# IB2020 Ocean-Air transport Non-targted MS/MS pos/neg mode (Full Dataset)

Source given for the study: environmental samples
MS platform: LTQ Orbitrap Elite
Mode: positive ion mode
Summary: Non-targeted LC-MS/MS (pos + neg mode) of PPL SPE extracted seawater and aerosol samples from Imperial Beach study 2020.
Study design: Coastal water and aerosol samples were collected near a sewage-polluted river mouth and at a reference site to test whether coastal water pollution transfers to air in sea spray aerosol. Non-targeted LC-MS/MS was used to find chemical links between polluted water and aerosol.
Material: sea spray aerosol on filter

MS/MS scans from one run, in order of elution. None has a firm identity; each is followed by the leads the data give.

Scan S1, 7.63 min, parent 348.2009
1. 113.059|999 [C6H9O2+]
2. 176.107|53 [C11H14NO+]
3. 177.110|49
Interpretation: Tentative composition C16H30NO7+. A better scan would help confirm this.

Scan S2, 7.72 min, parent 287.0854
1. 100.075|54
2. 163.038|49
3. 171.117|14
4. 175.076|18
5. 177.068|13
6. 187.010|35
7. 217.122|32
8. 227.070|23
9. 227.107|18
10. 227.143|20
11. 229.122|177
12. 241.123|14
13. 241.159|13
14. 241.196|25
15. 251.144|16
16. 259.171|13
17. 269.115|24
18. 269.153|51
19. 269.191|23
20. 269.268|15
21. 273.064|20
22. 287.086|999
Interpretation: Small ions: 100.075 C5H10NO+.

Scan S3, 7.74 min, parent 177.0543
1. 149.023|999 [C8H5O3+ (C2H4 lost)]
2. 177.054|54 [precursor]
Interpretation: Composition C10H9O3+; not identified further.
Candidates for C10H10O4 [M+H-H2O]+, with the chance of each: Monoethyl phthalate, CCOC(=O)c1ccccc1C(=O)O, p=0.30 | not listed, p=0.70

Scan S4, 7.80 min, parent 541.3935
1. 59.047|125
2. 59.050|933 [C3H7O+]
3. 99.080|66 [C6H11O+]
4. 101.095|50 [C6H13O+]
5. 115.075|110 [C6H11O2+]
6. 117.091|999 [C6H13O2+]
7. 175.132|188 [C9H19O3+]
8. 229.140|59
9. 273.164|75
Interpretation: Likely PPG (9), CC(O)COC(C)COC(C)COC(C)COC(C)COC(C)COC(C)COC(C)COC(C)CO (C27H56O10, [M+H]+). Likely class: Organooxygen compounds.
Candidates for C27H56O10 [M+H]+, with the chance of each: PPG (9), CC(O)COC(C)COC(C)COC(C)COC(C)COC(C)COC(C)COC(C)COC(C)CO, p=0.78 | not listed, p=0.22

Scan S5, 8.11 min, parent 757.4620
1. 661.408|48 [C41H57O7+ (CH8N2O3 lost)]
2. 679.430|239 [C40H59N2O7+ (C2H6O3 lost)]
3. 697.441|696 [C40H61N2O8+ (C2H4O2 lost)]
4. 739.452|269 [C42H63N2O9+ (H2O lost)]
5. 757.463|999 [precursor]
Interpretation: Likely formula C42H64N2O10 ([M+H]+, ion C42H65N2O10+).
Candidates for C42H64N2O10 [M+H]+, with the chance of each: CNCCNCC1(O)C2OC(=O)C=C2C2C(CC3(O)C2(C)CCC2C3(O)CC3CC(C(C)C4CCCC4)CCC4C(O)CCC2(C=O)C34OC(C)=O)C1O (in silico), p=0.05 | CNCCNCC1(O)C2OC(=O)C=C2C2C(CC3(OC(C)=O)C2(C)CCC2C3(O)CC3CC(C(C)C4CCCC4)CCC4C(O)CCC2(C=O)C34O)C1O (in silico), p=0.03 | CNCCNCC1(O)C2OC(=O)C=C2C2C(CC3(O)C2(C)CCC2C3(O)CC3CC(C(C)C4CCCC4)CCC4C(OC(C)=O)CCC2(C=O)C34O)C1O (in silico), p=0.03 | not listed, p=0.89

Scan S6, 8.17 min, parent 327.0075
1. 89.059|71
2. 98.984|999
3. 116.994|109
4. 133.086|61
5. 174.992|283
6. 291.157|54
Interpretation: Tentative composition C9H19Cl3O4P+. Likely class: Organic phosphoric acids and derivatives.
Candidates for C9H18Cl3O4P [M+H]+, with the chance of each: Tris(1-chloro-2-propyl)phosphate, CC(CCl)OP(=O)(OC(C)CCl)OC(C)CCl, p=0.30 | Tris(2-chloropropyl) phosphate, CC(Cl)COP(=O)(OCC(C)Cl)OCC(C)Cl, p=0.04 | not listed, p=0.66

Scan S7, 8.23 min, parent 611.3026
1. 187.096|28 [C9H15O4+]
2. 197.078|109 [C8H14NaO4+]
3. 211.094|196 [C9H16NaO4+]
4. 213.112|38 [C11H17O4+]
5. 227.128|77 [C12H19O4+]
6. 401.217|34 [C20H33O8+]
7. 423.198|610 [C20H32NaO8+]
8. 437.213|277 [C21H34NaO8+]
9. 611.301|999 [precursor]
Interpretation: Tentative composition C29H48NaO12+.

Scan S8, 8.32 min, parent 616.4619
1. 57.033|44 [C3H5O+]
2. 59.049|686 [C3H7O+]
3. 99.080|45 [C6H11O+]
4. 115.075|94 [C6H11O2+]
5. 117.091|999 [C6H13O2+]
6. 135.101|41 [C6H15O3+]
7. 175.132|264 [C9H19O3+]
8. 233.179|63
Interpretation: Likely PPG (10), CC(O)COC(C)COC(C)COC(C)COC(C)COC(C)COC(C)COC(C)COC(C)COC(C)CO (C30H62O11, [M+NH4]+). Likely class: Organooxygen compounds.
Candidates for C30H62O11 [M+NH4]+, with the chance of each: PPG (10), CC(O)COC(C)COC(C)COC(C)COC(C)COC(C)COC(C)COC(C)COC(C)COC(C)CO, p=0.81 | CC(O)COC(C)COC(C)COC(C)COC(C)COCC(C)OCC(C)OCC(C)OCC(C)OCC(C)O, p=0.06 | not listed, p=0.13
